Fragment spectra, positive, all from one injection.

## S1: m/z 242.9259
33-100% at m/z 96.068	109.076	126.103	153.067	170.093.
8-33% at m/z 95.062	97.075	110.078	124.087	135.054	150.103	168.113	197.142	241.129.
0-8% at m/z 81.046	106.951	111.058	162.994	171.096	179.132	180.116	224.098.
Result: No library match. Formula: undetermined. Retention 34 s.

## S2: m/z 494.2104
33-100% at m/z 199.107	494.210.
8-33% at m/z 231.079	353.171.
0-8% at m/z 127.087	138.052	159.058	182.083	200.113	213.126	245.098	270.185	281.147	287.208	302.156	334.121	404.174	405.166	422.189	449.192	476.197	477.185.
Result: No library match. Formula: undetermined. Losses from the precursor: NH3 to 477.185. By mass alone: 127.087 C6H11N2O+. Retention 66 s.

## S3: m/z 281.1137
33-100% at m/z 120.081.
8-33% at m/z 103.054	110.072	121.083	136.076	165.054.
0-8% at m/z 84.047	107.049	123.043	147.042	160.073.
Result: C13H17N2O5+; most likely C13H16N2O5 as [M+H]+. No structure assigned. Class: Carboxylic acids and derivatives. Retention 76 s.
Fragment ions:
- 165.054: C9H9O3+ (loss of C4H8N2O2)
- 136.076: C8H10NO+ (loss of C5H7NO4)
- 107.049: C7H7O+ (loss of C6H10N2O4)
- 103.054: C8H7+ (loss of C5H10N2O5)
Chance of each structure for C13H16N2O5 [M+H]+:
- H-phe-asp-oh, NC(Cc1ccccc1)C(=O)NC(CC(=O)O)C(=O)O (46%)
- other (54%)

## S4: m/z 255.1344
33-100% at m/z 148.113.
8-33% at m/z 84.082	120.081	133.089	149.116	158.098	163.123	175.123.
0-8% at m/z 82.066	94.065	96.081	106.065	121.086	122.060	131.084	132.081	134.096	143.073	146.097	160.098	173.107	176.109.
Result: C12H19N2O4+; most likely C12H18N2O4 as [M+H]+. No structure assigned. Retention 130 s.
Fragment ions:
- 175.123: C11H15N2+ (loss of CH4O4)
- 163.123: C10H15N2+ (loss of C2H4O4)
- 158.098: C11H12N+ (loss of CH7NO4)
- 148.113: C10H14N+ (loss of C2H5NO4)
- 146.097: C10H12N+ (loss of C2H7NO4)
- 134.096: C9H12N+ (loss of C3H7NO4)
- 133.089: C9H11N+•
- 132.081: C9H10N+ (loss of C3H9NO4)
- 96.081: C6H10N+ (loss of C6H9NO4)
- 94.065: C6H8N+ (loss of C6H11NO4)
- 84.082: C5H10N+ (loss of C7H9NO4)
- 82.066: C5H8N+ (loss of C7H11NO4)
Chance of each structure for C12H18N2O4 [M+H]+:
- pyrraline, NC(CCCCn1c(C=O)ccc1CO)C(=O)O (30%)
- other (70%)

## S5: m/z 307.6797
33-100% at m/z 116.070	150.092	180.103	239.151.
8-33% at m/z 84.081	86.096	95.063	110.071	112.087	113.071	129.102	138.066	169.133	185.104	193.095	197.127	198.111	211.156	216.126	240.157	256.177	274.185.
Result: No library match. Formula: undetermined. By mass alone: 86.096 C5H12N+, 84.081 C5H10N+. Often a marker: 86.096 (leucine or isoleucine immonium), 84.081 (lysine or pipecolate immonium); isomers are possible. Retention 199 s.

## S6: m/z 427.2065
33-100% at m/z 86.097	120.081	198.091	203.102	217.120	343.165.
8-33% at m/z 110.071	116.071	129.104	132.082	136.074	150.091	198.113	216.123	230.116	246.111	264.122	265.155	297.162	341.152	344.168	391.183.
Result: C20H31N2O8+; most likely C20H30N2O8 as [M+H]+. No structure assigned. Class: Carboxylic acids and derivatives. This scan alone may not settle the call. Retention 203 s.
Fragment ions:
- 343.165: C19H23N2O4+ (loss of CH8O4)
- 341.152: C19H21N2O4+ (loss of CH10O4)
- 265.155: C14H21N2O3+ (loss of C6H10O5)
- 217.120: C9H17N2O4+
- 216.123: C10H18NO4+
- 198.113: C10H16NO3+
- 198.091: C13H12NO+
- 150.091: C9H12NO+
- 132.082: C9H10N+
- 116.071: C5H10NO2+
- 86.097: C5H12N+
Chance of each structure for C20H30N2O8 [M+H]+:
- CC(C)C(NC(=O)C(Cc1ccccc1)NCC(=O)C(O)C(O)C(O)CO)C(=O)O (in silico) (11%)
- other (89%)

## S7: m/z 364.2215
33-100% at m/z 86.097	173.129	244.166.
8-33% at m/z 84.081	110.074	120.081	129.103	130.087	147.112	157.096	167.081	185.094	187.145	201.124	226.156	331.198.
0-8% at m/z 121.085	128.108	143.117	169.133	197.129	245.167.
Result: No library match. Formula: undetermined. By mass alone: 173.129 C8H17N2O2+, 130.087 C6H12NO2+, 129.103 C6H13N2O+, 128.108 C7H14NO+, 86.097 C5H12N+, 84.081 C5H10N+. Often a marker: 86.097 (leucine or isoleucine immonium); isomers are possible. Retention 204 s.

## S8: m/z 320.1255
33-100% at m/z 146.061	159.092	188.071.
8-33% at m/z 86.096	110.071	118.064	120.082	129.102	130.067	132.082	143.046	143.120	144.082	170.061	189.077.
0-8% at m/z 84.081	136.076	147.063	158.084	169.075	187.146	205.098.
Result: [M+H]+ of C15H17N3O5; a weak lead is aspartyltryptophan, NC(CC(=O)O)C(=O)NC(Cc1c[nH]c2ccccc12)C(=O)O or something close to it. Class: Carboxylic acids and derivatives. Retention 208 s.
Fragment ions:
- 205.098: C11H13N2O2+ (loss of C4H5NO3)
- 188.071: C11H10NO2+ (loss of C4H8N2O3)
- 170.061: C11H8NO+ (loss of C4H10N2O4)
- 159.092: C10H11N2+ (loss of C5H7NO5)
- 146.061: C9H8NO+ (loss of C6H10N2O4)
- 144.082: C10H10N+ (loss of C5H8N2O5)
- 143.046: C5H7N2O3+ (loss of C10H11NO2)
- 136.076: C8H10NO+ (loss of C7H8N2O4)
- 132.082: C9H10N+ (loss of C6H8N2O5)
- 129.102: C6H13N2O+ (loss of C9H5NO4)
- 110.071: C5H8N3+
- 86.096: C5H12N+
- 84.081: C5H10N+
Chance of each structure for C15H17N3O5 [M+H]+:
- aspartyltryptophan, NC(CC(=O)O)C(=O)NC(Cc1c[nH]c2ccccc12)C(=O)O (59%)
- NC(CC(=O)NC(Cc1c[nH]c2ccccc12)C(=O)O)C(=O)O (4%)
- other (37%)

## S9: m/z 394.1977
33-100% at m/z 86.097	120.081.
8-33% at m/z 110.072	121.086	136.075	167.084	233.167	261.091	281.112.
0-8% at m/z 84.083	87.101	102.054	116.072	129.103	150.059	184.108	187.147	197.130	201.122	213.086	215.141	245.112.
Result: [M+H]+ of C19H27N3O6; a weak lead is Asp-Leu-Phe, CC(C)CC(NC(=O)C(N)CC(=O)O)C(=O)NC(Cc1ccccc1)C(=O)O or something close to it. Retention 211 s.
Fragment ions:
- 261.091: C18H13O2+ (loss of CH15N3O4)
- 197.130: C10H17N2O2+ (loss of C9H11NO4)
- 184.108: C8H14N3O2+
- 136.075: C8H10NO+
- 129.103: C6H13N2O+
- 116.072: C5H10NO2+
- 110.072: C5H8N3+
- 102.054: C4H8NO2+
- 86.097: C5H12N+
Chance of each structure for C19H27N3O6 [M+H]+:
- Leu-Phe-Asp, CC(C)CC(N)C(=O)NC(Cc1ccccc1)C(=O)NC(CC(=O)O)C(=O)O (20%)
- Leu-Asp-Phe, CC(C)CC(N)C(=O)NC(CC(=O)O)C(=O)NC(Cc1ccccc1)C(=O)O (15%)
- Asp-Leu-Phe, CC(C)CC(NC(=O)C(N)CC(=O)O)C(=O)NC(Cc1ccccc1)C(=O)O (9%)
- Phe-Leu-Asp, CC(C)CC(NC(=O)C(N)Cc1ccccc1)C(=O)NC(CC(=O)O)C(=O)O (6%)
- Phe-Ile-Asp, CCC(C)C(NC(=O)C(N)Cc1ccccc1)C(=O)NC(CC(=O)O)C(=O)O (5%)
- other (45%)

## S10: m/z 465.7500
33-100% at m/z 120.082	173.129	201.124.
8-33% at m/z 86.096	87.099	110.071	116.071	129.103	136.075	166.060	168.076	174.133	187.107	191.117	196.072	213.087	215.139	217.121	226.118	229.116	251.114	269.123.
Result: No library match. Formula: undetermined. By mass alone: 173.129 C8H17N2O2+, 129.103 C6H13N2O+, 116.071 C5H10NO2+, 86.096 C5H12N+. Often a marker: 86.096 (leucine or isoleucine immonium); isomers are possible. Retention 213 s.

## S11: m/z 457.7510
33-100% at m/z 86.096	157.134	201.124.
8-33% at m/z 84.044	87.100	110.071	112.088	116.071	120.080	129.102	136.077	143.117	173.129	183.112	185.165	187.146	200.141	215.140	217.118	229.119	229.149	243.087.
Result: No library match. Formula: undetermined. By mass alone: 173.129 C8H17N2O2+, 157.134 C8H17N2O+, 136.077 C8H10NO+, 129.102 C6H13N2O+, 116.071 C5H10NO2+, 110.071 C5H8N3+, 86.096 C5H12N+, 84.044 C4H6NO+. Often a marker: 136.077 (tyrosine immonium), 110.071 (histidine immonium), 86.096 (leucine or isoleucine immonium); isomers are possible. Retention 214 s.

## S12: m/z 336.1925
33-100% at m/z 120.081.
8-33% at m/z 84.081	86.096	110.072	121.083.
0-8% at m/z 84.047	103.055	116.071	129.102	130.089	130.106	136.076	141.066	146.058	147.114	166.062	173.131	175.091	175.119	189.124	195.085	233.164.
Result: [M+H]+ of C17H25N3O4; a weak lead is Phe-Ile-Gly, CCC(C)C(NC(=O)C(N)Cc1ccccc1)C(=O)NCC(=O)O or something close to it. Retention 215 s.
Fragment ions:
- 189.124: C8H17N2O3+ (loss of C9H9NO)
- 136.076: C8H10NO+
- 129.102: C6H13N2O+
- 116.071: C5H10NO2+
- 110.072: C5H8N3+
- 84.081: C5H10N+
Chance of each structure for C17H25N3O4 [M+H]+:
- Phe-Leu-Gly, CC(C)CC(NC(=O)C(N)Cc1ccccc1)C(=O)NCC(=O)O (11%)
- Phe-Ile-Gly, CCC(C)C(NC(=O)C(N)Cc1ccccc1)C(=O)NCC(=O)O (10%)
- other (79%)

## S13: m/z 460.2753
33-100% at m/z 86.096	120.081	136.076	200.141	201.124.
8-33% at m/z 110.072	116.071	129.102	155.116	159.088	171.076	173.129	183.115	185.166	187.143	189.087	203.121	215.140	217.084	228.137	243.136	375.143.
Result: Tentative composition C20H38N5O7+. This spectrum alone may not be enough to confirm it. Retention 216 s.
Fragment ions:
- 215.140: C10H19N2O3+
- 201.124: C9H17N2O3+
- 189.087: C7H13N2O4+
- 185.166: C10H21N2O+
- 173.129: C8H17N2O2+
- 171.076: C7H11N2O3+
- 159.088: C5H11N4O2+
- 136.076: C8H10NO+
- 129.102: C6H13N2O+
- 116.071: C5H10NO2+
- 110.072: C5H8N3+
- 86.096: C5H12N+

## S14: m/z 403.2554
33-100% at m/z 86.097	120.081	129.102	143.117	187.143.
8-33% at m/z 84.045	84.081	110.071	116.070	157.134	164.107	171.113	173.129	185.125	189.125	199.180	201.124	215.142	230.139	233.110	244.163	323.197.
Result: C18H35N4O6+; most likely C18H34N4O6 as [M+H]+. No structure assigned. This scan alone may not settle the call. Retention 217 s.
Fragment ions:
- 323.197: C17H27N2O4+ (loss of CH8N2O2)
- 230.139: C11H20NO4+ (loss of C7H15N3O2)
- 215.142: C13H17N3+•
- 201.124: C9H17N2O3+
- 199.180: C11H23N2O+
- 173.129: C8H17N2O2+
- 171.113: C8H15N2O2+
- 164.107: C10H14NO+
- 157.134: C8H17N2O+
- 129.102: C6H13N2O+
- 116.070: C5H10NO2+
- 110.071: C5H8N3+
- 86.097: C5H12N+
- 84.081: C5H10N+
- 84.045: C4H6NO+

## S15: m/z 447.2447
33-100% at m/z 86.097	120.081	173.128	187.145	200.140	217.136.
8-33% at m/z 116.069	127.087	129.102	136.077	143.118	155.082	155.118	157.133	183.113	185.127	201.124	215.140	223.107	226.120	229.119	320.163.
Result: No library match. Formula: undetermined. By mass alone: 155.118 C8H15N2O+, 155.082 C7H11N2O2+, 143.118 C7H15N2O+, 136.077 C8H10NO+, 127.087 C6H11N2O+, 86.097 C5H12N+. Often a marker: 136.077 (tyrosine immonium), 86.097 (leucine or isoleucine immonium); isomers are possible. Retention 218 s.

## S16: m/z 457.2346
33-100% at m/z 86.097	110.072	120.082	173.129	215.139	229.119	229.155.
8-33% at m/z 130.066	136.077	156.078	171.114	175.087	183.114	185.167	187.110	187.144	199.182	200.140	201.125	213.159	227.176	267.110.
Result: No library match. Formula: undetermined. By mass alone: 173.129 C8H17N2O2+, 110.072 C5H8N3+, 86.097 C5H12N+. Often a marker: 110.072 (histidine immonium), 86.097 (leucine or isoleucine immonium); isomers are possible. Retention 221 s.

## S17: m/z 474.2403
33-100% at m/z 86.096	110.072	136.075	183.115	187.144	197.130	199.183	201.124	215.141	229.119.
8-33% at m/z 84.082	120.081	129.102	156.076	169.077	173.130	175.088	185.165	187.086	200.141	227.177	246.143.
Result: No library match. Formula: undetermined. By mass alone: 169.077 C11H9N2+, 129.102 C6H13N2O+, 86.096 C5H12N+. Often a marker: 86.096 (leucine or isoleucine immonium); isomers are possible. Retention 221 s.

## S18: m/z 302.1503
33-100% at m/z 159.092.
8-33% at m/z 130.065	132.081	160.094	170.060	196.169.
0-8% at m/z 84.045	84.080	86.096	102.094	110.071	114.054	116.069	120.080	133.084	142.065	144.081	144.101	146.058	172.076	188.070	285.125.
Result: [M+H]+ of C16H19N3O3; probably trp-pro, NC(Cc1c[nH]c2ccccc12)C(=O)N1CCCC1C(=O)O or a near isomer. Class: Carboxylic acids and derivatives. Retention 223 s.
Fragment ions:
- 170.060: C11H8NO+ (loss of C5H12N2O2)
- 159.092: C10H11N2+ (loss of C6H9NO3)
- 144.081: C10H10N+ (loss of C6H10N2O3)
- 142.065: C10H8N+ (loss of C6H12N2O3)
- 132.081: C9H10N+ (loss of C7H10N2O3)
- 130.065: C9H8N+ (loss of C7H12N2O3)
- 86.096: C5H12N+
- 84.080: C5H10N+
- 84.045: C4H6NO+
Chance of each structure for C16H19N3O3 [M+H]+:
- trp-pro, NC(Cc1c[nH]c2ccccc12)C(=O)N1CCCC1C(=O)O (82%)
- other (18%)

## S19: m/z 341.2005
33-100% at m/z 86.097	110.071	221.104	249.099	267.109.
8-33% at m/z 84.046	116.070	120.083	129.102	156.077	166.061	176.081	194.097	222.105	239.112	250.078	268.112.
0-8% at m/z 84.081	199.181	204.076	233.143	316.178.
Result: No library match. Formula: undetermined. By mass alone: 156.077 C6H10N3O2+, 110.071 C5H8N3+, 86.097 C5H12N+, 84.081 C5H10N+. Often a marker: 110.071 (histidine immonium), 86.097 (leucine or isoleucine immonium); isomers are possible. Retention 226 s.

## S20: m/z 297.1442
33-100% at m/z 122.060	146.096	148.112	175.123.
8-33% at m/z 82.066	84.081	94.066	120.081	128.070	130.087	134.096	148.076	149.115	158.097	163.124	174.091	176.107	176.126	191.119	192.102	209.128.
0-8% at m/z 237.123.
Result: C14H21N2O5+; most likely C14H20N2O5 as [M+H]+. No structure assigned. Retention 228 s.
Fragment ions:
- 237.123: C12H17N2O3+ (loss of C2H4O2)
- 209.128: C11H17N2O2+ (loss of C3H4O3)
- 192.102: C11H14NO2+ (loss of C3H7NO3)
- 191.119: C11H15N2O+ (loss of C3H6O4)
- 176.107: C11H14NO+ (loss of C3H7NO4)
- 175.123: C11H15N2+ (loss of C3H6O5)
- 174.091: C11H12NO+ (loss of C3H9NO4)
- 163.124: C10H15N2+ (loss of C4H6O5)
- 158.097: C11H12N+ (loss of C3H9NO5)
- 148.112: C10H14N+ (loss of C4H7NO5)
- 148.076: C9H10NO+ (loss of C5H11NO4)
- 146.096: C10H12N+ (loss of C4H9NO5)
- 134.096: C9H12N+ (loss of C5H9NO5)
- 130.087: C6H12NO2+ (loss of C8H9NO3)
- 128.070: C6H10NO2+ (loss of C8H11NO3)
- 122.060: C7H8NO+ (loss of C7H13NO4)
- 94.066: C6H8N+
- 84.081: C5H10N+
- 82.066: C5H8N+
Chance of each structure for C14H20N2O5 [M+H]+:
- CC(=O)NC(CCCCn1c(C=O)ccc1CO)C(=O)O (in silico) (7%)
- CC(=O)OCc1ccc(C=O)n1CCCCC(N)C(=O)O (in silico) (3%)
- other (90%)

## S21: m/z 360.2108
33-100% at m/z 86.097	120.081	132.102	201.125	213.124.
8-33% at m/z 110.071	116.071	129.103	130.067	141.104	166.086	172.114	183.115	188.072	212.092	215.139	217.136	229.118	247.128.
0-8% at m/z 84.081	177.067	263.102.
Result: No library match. Formula: undetermined. By mass alone: 132.102 C6H14NO2+, 129.103 C6H13N2O+, 116.071 C5H10NO2+, 110.071 C5H8N3+, 86.097 C5H12N+, 84.081 C5H10N+. Often a marker: 86.097 (leucine or isoleucine immonium); isomers are possible. Retention 229 s.

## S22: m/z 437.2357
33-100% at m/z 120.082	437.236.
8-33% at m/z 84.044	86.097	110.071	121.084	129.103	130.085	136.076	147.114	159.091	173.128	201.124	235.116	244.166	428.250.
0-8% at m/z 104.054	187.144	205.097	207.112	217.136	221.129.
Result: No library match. Formula: undetermined. By mass alone: 159.091 C10H11N2+, 136.076 C8H10NO+, 110.071 C5H8N3+, 84.044 C4H6NO+. Often a marker: 136.076 (tyrosine immonium), 110.071 (histidine immonium), 84.044 (glutamate or glutamine fragment); isomers are possible. Retention 230 s.

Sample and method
Source: Kyphosus
Mass spectrometer: maXis
Sample metadata: material: gut digesta; gut section: midgut 3; extract: 50% MeOH/H2O; method: polar C18, ESI positive, DDA, maXis HD
Project: Fishgut Samples from Kona June 2019
